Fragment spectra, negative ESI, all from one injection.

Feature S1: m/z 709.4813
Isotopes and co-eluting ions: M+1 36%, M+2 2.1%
- > 50 %: 279.2125 [C21H27-]
- 15–50 %: 280.2845
- 4–15 %: 447.3071 691.6296
Best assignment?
Tentatively CCCCCC=CCC=CCCCCCCCC(=O)OCC(COP(=O)(O)OC)OC(=O)CCCCCCCC=CCC=CCCCCC or a related isomer (C40H71O8P, [M-H]-). A better scan would help confirm this. Estimated probability 0.69. Retention 6127 s. CE 35.
Possible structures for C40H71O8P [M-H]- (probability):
- CCCCC=CCC=CCCCCCCCC(=O)OCC(COP(=O)(O)OCC)OC(=O)CCCCCCCC=CCC=CCCCCC 7%
- CCCCCC=CCC=CCCCCCCCC(=O)OCC(COP(=O)(O)OC)OC(=O)CCCCCCCC=CCC=CCCCCC 3%
- other 90%

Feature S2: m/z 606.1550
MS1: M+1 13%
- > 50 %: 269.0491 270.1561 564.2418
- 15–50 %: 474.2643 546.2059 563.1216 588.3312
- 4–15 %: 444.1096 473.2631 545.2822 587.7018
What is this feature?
Tentative composition C28H29O15-. The selected precursor is its M+1 isotope peak. Retention 5942 s. CE 35.

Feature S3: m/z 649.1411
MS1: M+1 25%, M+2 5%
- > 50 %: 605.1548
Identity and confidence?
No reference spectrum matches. Ranked ion formulas (unconfirmed): C40H26O7P- 0.32. Retention 4965 s. CE 35.

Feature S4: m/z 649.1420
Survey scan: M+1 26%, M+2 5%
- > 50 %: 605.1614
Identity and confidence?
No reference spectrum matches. Ranked ion formulas (unconfirmed): C21H35N2O17P2- 0.20. Retention 5754 s. CE 35.

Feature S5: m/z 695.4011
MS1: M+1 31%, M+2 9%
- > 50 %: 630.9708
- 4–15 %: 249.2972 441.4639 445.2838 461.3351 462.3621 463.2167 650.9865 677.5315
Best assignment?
Tentative composition C37H59O12-. Some main peaks are unassigned, so the spectrum may be mixed. Retention 5150 s. CE 35.

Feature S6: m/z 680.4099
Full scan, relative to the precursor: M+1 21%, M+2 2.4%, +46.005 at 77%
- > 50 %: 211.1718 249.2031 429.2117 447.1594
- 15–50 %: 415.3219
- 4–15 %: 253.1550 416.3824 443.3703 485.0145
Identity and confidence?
Tentative composition C37H59O11-. The selected precursor is its M+1 isotope peak. Retention 5719 s. CE 35.

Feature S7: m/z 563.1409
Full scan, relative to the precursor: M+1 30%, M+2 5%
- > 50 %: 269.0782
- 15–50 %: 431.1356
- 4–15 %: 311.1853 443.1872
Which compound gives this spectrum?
Tentative composition C26H27O14-. A better scan would help confirm this. Some main peaks are unassigned, so the spectrum may be mixed. Retention 4763 s. CE 35.

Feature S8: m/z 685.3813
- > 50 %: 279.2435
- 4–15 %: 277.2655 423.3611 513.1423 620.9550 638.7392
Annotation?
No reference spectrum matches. Ranked ion formulas (unconfirmed): C36H53N4O9- 0.10. The spectrum may be mixed. Retention 5514 s. CE 35.

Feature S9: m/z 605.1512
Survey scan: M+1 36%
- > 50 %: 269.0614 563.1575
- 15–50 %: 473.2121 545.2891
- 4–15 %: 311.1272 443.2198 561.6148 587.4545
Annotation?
Tentative composition C28H29O15-. Some main peaks are unassigned, so the spectrum may be mixed. Retention 6098 s. CE 35.

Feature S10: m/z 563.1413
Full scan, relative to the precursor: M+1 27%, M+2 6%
- > 50 %: 269.1340 [C21H17-]
- 15–50 %: 431.2215
- 4–15 %: 310.9194 443.2264 517.1018
Best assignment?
Tentative composition C26H27O14-. A better scan would help confirm this. Estimated probability 0.88. Retention 5558 s. CE 35.

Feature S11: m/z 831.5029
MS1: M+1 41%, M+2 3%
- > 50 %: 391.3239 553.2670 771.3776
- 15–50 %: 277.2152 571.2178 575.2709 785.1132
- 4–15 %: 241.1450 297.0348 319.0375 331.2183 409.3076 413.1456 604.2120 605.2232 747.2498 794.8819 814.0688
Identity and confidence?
Tentative composition C43H76O13P-. Retention 5115 s. CE 35.

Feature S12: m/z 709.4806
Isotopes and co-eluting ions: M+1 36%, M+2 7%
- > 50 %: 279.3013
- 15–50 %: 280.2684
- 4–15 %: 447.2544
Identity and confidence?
Tentative composition C40H70O8P-. A better scan would help confirm this. Some main peaks are unassigned, so the spectrum may be mixed. Retention 4812 s. CE 35.

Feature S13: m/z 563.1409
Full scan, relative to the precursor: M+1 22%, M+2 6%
- > 50 %: 269.1553 [C18H21O2-]
- 15–50 %: 431.2130
What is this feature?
Tentative composition C26H27O14-. Estimated probability 0.59. Retention 5225 s. CE 35.
Possible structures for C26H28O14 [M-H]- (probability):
- Schaftoside, O=c1cc(-c2ccc(O)cc2)oc2c(C3OCC(O)C(O)C3O)c(O)c(C3OC(CO)C(O)C(O)C3O)c(O)c12 20%
- other 80%

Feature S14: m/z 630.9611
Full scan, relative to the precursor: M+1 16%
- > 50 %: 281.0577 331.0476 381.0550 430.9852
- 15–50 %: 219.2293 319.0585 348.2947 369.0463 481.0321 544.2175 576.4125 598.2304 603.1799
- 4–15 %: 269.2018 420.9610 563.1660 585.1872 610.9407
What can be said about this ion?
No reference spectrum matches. Ranked ion formulas (unconfirmed): C15H13N4O20P2- 0.30. Retention 5220 s. CE 35.

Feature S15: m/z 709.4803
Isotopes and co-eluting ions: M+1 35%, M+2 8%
- > 50 %: 279.2104 [C14H32O3P-]
- 15–50 %: 280.2734
- 4–15 %: 447.3469 [C28H47O4-]
Best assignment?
C40H70O8P-; most likely C40H71O8P as [M-H]-. No structure assigned. Likely class: Glycerophospholipids. A better scan would help confirm this. Estimated probability 0.90. Retention 4893 s. CE 35.

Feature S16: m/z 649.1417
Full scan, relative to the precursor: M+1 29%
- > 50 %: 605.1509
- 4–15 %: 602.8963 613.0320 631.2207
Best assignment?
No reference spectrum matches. Ranked ion formulas (unconfirmed): C29H29O17- 0.64. If right, neutral C29H30O17, [M-H]-. Mass differences fit CO2 to 605.1509. Retention 5281 s. CE 35.

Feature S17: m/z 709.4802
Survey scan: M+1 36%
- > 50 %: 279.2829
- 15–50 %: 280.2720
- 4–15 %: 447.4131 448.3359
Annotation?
Tentative composition C40H70O8P-. A better scan would help confirm this. Some main peaks are unassigned, so the spectrum may be mixed. Retention 5034 s. CE 35.

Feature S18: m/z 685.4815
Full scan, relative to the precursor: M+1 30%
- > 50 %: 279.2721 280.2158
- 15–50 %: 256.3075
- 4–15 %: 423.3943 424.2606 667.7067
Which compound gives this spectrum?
Tentative composition C38H70O8P-. Retention 5684 s. CE 35.

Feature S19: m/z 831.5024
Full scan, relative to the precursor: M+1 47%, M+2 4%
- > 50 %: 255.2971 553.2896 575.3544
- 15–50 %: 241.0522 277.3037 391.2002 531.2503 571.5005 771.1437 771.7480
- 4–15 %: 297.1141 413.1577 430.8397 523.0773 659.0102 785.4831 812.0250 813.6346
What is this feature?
Tentative composition C43H76O13P-. A better scan would help confirm this. Retention 5426 s. CE 35.

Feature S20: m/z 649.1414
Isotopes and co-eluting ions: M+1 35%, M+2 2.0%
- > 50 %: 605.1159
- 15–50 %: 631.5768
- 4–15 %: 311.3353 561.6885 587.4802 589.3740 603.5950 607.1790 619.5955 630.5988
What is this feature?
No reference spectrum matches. Ranked ion formulas (unconfirmed): C29H29O17- 0.27; C21H35N2O17P2- 0.11. Retention 5970 s. CE 35.

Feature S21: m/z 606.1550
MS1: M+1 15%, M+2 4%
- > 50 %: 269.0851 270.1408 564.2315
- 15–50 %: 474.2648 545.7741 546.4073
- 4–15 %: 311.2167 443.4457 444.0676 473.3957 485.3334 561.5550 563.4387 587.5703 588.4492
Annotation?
Tentative composition C28H29O15-. The selected precursor is its M+1 isotope peak. Retention 5859 s. CE 35.

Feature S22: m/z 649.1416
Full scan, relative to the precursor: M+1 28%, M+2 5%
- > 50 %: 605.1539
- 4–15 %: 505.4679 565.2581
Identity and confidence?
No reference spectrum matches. Ranked ion formulas (unconfirmed): C29H29O17- 0.66; C40H26O7P- 0.21. If right, neutral C29H30O17, [M-H]-. Mass differences fit CO2 to 605.1539. Retention 4914 s. CE 35.

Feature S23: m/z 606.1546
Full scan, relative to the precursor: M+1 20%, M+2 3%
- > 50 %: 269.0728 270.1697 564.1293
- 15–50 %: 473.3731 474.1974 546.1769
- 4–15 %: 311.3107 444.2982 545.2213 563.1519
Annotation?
Tentative composition C28H29O15-. The selected precursor is its M+1 isotope peak. Retention 5442 s. CE 35.

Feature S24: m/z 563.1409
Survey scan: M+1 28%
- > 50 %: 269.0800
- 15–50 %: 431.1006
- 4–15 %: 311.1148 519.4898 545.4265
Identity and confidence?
Tentative composition C26H27O14-. A better scan would help confirm this. Retention 5988 s. CE 35.

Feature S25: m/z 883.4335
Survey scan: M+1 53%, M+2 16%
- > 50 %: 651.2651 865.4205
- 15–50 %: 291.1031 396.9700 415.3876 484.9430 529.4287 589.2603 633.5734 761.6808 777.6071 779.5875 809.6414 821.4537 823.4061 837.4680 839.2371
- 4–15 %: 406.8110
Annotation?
Tentative composition C44H67O18-. Retention 4681 s. CE 35.

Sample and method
Listed for the study as a whole: Petroselinum crispum, blank sample
Mass spectrometer: LTQ-FT (Thermo Fisher Scientific)
Sample metadata: tissue: shoot; cultivar: Paramount; treatment: greenhouse grown, 15N labeled
Data set: LC-MS analysis of parsley
Accession: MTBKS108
